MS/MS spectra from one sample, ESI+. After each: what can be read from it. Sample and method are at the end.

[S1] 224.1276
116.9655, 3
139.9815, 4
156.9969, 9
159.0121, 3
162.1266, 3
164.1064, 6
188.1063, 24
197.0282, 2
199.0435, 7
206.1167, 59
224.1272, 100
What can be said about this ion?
The ion is C12H18NO3+. This scan alone may not settle the call. Observed at 1.2 min.
Peak assignments: m/z 162.1266 C11H16N+ (CH2O3 lost) | m/z 164.1064 C10H14NO+ (C2H4O2 lost) | m/z 188.1063 C12H14NO+ (2 H2O lost) | m/z 206.1167 C12H16NO2+ (H2O lost) | m/z 224.1272 precursor

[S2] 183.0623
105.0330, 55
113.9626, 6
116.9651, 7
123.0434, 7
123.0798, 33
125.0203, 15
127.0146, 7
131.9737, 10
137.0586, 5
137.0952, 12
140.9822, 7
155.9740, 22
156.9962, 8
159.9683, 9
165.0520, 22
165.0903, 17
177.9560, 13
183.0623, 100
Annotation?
Likely formula C7H12O4 ([M+Na]+, ion C7H12NaO4+). Observed at 1.3 min.

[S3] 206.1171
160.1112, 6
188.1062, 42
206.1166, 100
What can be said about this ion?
Likely formula C12H15NO2 ([M+H]+, ion C12H16NO2+). Observed at 1.4 min.
Peak assignments: m/z 160.1112 C11H14N+ (CH2O2 lost) | m/z 188.1062 C12H14NO+ (H2O lost) | m/z 206.1166 precursor

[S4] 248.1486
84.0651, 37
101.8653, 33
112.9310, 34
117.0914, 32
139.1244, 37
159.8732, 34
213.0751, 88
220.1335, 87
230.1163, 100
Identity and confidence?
The ion is C11H22NO5+. This scan alone may not settle the call. Observed at 2.4 min.

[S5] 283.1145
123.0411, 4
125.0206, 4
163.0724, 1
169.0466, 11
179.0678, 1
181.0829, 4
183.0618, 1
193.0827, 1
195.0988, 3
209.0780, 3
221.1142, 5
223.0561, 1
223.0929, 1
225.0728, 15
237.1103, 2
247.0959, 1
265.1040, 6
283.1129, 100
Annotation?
Likely formula C12H20O6 ([M+Na]+, ion C12H20NaO6+). Observed at 2.7 min.
Peak assignments: m/z 125.0206 C4H6NaO3+ | m/z 163.0724 C8H12NaO2+ | m/z 169.0466 C6H10NaO4+ | m/z 179.0678 C8H12NaO3+ | m/z 181.0829 C8H14NaO3+ | m/z 183.0618 C7H12NaO4+ | m/z 193.0827 C9H14NaO3+ (C3H6O3 lost) | m/z 195.0988 C9H16NaO3+ (C3H4O3 lost) | m/z 209.0780 C9H14NaO4+ (C3H6O2 lost) | m/z 221.1142 C11H18NaO3+ (CH2O3 lost) | m/z 223.0561 C9H12NaO5+ (C3H8O lost) | m/z 223.0929 C10H16NaO4+ (C2H4O2 lost) | m/z 225.0728 C9H14NaO5+ (C3H6O lost) | m/z 237.1103 C11H18NaO4+ (CH2O2 lost) | m/z 265.1040 C12H18NaO5+ (H2O lost) | m/z 283.1129 precursor

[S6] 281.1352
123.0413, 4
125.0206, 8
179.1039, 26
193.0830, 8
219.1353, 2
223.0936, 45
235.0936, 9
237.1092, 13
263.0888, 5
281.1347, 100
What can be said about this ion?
Likely formula C13H22O5 ([M+Na]+, ion C13H22NaO5+). Observed at 2.8 min.
Peak assignments: m/z 125.0206 C4H6NaO3+ | m/z 179.1039 C9H16NaO2+ | m/z 193.0830 C9H14NaO3+ (C4H8O2 lost) | m/z 219.1353 C12H20NaO2+ (CH2O3 lost) | m/z 223.0936 C10H16NaO4+ (C3H6O lost) | m/z 235.0936 C11H16NaO4+ (C2H6O lost) | m/z 237.1092 C11H18NaO4+ (C2H4O lost) | m/z 281.1347 precursor

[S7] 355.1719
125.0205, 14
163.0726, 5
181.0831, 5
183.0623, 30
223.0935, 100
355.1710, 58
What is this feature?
Likely formula C16H28O7 ([M+Na]+, ion C16H28NaO7+). Observed at 2.8 min.
Peak assignments: m/z 125.0205 C4H6NaO3+ | m/z 163.0726 C8H12NaO2+ | m/z 181.0831 C8H14NaO3+ | m/z 183.0623 C7H12NaO4+ | m/z 223.0935 C10H16NaO4+ | m/z 355.1710 precursor

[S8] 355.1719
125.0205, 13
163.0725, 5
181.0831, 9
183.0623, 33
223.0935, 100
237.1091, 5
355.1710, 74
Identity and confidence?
Likely formula C16H28O7 ([M+Na]+, ion C16H28NaO7+). Observed at 3.2 min.
Peak assignments: m/z 125.0205 C4H6NaO3+ | m/z 163.0725 C8H12NaO2+ | m/z 181.0831 C8H14NaO3+ | m/z 183.0623 C7H12NaO4+ | m/z 223.0935 C10H16NaO4+ | m/z 237.1091 C11H18NaO4+ | m/z 355.1710 precursor

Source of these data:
MS platform: LTQ Orbitrap Elite
Study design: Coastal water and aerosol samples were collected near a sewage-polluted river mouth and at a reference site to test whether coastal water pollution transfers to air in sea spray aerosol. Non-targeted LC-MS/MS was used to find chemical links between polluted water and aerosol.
Run type: standard
Material: sea spray aerosol on filter
Title: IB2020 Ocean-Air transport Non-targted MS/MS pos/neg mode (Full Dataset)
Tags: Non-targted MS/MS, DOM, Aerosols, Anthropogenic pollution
